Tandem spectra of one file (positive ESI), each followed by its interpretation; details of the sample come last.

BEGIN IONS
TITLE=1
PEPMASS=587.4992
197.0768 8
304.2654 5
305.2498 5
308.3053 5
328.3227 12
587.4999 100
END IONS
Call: Ion formula probably C36H68NaO4+. This ion alone may not settle the call. RT = 8.4 min

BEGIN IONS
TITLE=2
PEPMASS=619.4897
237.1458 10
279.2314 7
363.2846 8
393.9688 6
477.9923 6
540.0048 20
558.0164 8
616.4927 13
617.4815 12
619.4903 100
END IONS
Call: Ion formula probably C36H68NaO6+. This spectrum alone may not be enough to confirm it. RT = 7.3 min

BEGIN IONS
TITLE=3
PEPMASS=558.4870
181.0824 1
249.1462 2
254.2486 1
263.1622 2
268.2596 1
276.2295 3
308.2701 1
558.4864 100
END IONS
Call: Ion C34H65NNaO3+, likely [M+Na]+ of C34H65NO3; structure open. This ion alone may not settle the call. RT = 8.0 min.
Peak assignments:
181.0824 C8H14NaO3+
249.1462 C13H22NaO3+
263.1622 C14H24NaO3+
276.2295 C16H31NNaO+
558.4864 precursor

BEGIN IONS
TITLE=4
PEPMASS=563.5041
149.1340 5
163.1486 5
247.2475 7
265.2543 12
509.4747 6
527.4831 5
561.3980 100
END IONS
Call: Ion formula probably C36H67O4+. Some main peaks are unassigned, so the spectrum may be mixed. RT = 7.5 min

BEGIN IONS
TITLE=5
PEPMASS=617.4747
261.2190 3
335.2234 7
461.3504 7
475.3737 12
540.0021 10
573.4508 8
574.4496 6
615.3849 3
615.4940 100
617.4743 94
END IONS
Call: Ion formula probably C36H66NaO6+. This scan alone may not settle the call. RT = 7.5 min

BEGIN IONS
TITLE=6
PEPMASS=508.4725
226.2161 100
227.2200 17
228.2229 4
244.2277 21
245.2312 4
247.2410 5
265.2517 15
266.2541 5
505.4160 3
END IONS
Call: Ion C32H62NO3+, likely [M+H]+ of C32H61NO3; structure open. RT = 7.6 min.
Peak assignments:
226.2161 C14H28NO+
247.2410 C18H31+
265.2517 C18H33O+
Structure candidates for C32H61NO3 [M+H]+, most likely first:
CCCCCCCCC=CCCCCCCCC(=O)OCCNC(=O)CCCCCCCCCCC (in silico) 0.11
not listed 0.89

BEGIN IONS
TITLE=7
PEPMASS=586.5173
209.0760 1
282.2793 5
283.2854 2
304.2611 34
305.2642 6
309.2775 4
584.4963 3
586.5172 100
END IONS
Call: Ion C36H69NNaO3+, likely [M+Na]+ of C36H69NO3; structure open. This ion alone may not settle the call. RT = 8.5 min.
Peak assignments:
282.2793 C18H36NO+
304.2611 C18H35NNaO+
309.2775 C20H37O2+
586.5172 precursor

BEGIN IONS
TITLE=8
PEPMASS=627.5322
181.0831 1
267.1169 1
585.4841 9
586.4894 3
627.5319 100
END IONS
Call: Ion formula probably C39H72NaO4+. RT = 8.6 min.
Peak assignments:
181.0831 C8H14NaO3+
585.4841 C36H66NaO4+
627.5319 precursor

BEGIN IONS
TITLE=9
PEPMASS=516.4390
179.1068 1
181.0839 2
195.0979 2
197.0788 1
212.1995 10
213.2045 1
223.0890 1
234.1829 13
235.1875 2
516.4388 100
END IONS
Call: Ion C31H59NNaO3+, likely [M+Na]+ of C31H59NO3; structure open. RT = 7.3 min.
Peak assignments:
179.1068 C11H15O2+
181.0839 C8H14NaO3+
195.0979 C9H16NaO3+
212.1995 C13H26NO+
234.1829 C13H25NNaO+
516.4388 precursor

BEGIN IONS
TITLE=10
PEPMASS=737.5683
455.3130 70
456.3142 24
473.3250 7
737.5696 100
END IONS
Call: Ion C45H78NaO6+, likely [M+Na]+ of C45H78O6; structure open. Likely class: Steroids and steroid derivatives. This ion alone may not settle the call. RT = 7.5 min.
Peak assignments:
473.3250 C29H45O5+
737.5696 precursor

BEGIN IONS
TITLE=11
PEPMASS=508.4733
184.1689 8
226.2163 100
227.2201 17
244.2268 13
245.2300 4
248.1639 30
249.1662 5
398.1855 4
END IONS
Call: Ion C32H62NO3+, likely [M+H]+ of C32H61NO3; structure open. RT = 7.3 min.
Peak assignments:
184.1689 C11H22NO+
226.2163 C14H28NO+
244.2268 C14H30NO2+
Structure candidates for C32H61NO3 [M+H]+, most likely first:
CCCCCCCCC=CCCCCCCCC(=O)OCCNC(=O)CCCCCCCCCCC (in silico) 0.11
not listed 0.89

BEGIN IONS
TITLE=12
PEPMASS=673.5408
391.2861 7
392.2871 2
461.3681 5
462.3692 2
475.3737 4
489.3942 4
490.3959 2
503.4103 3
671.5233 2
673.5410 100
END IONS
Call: The ion is C42H73O6+. RT = 8.5 min

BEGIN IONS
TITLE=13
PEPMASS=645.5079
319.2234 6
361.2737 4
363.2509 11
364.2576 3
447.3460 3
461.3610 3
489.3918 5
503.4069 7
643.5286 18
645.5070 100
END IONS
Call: Ion formula probably C38H70NaO6+. RT = 8.0 min.
Peak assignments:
319.2234 C18H32NaO3+
361.2737 C23H37O3+
447.3460 C28H47O4+
645.5070 precursor

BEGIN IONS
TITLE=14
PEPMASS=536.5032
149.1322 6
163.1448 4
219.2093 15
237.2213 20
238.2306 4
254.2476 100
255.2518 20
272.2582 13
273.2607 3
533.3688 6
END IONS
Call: Ion C34H66NO3+, likely [M+H]+ of C34H65NO3; structure open. RT = 8.0 min.
Peak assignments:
149.1322 C11H17+
219.2093 C16H27+
237.2213 C16H29O+
254.2476 C16H32NO+
272.2582 C16H34NO2+
Structure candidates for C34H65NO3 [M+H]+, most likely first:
CCCCCCCCC=CCCCCCCCC(=O)NCCCCCCCCCCCCCCCC(=O)O (in silico) 0.05
CCCCCCCCC=CCCCCCCCC(=O)OC(CCCCCCCCCCCCC)CC(N)=O (in silico) 0.04
not listed 0.91

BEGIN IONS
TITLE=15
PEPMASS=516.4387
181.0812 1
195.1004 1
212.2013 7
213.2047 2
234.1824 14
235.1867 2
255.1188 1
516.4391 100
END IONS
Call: Ion C31H59NNaO3+, likely [M+Na]+ of C31H59NO3; structure open. RT = 7.3 min.
Peak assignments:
212.2013 C13H26NO+
234.1824 C13H25NNaO+
516.4391 precursor

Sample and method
MS platform: maXis
Run type: standard
Method: LC-MS/MS, maXis Q-ToF, positive mode
Material: synthetic acyl ester mixture with fatty acid C18:1
Study: Synthetic mixtures of acyl esters
Keywords: acyl esters, lipid
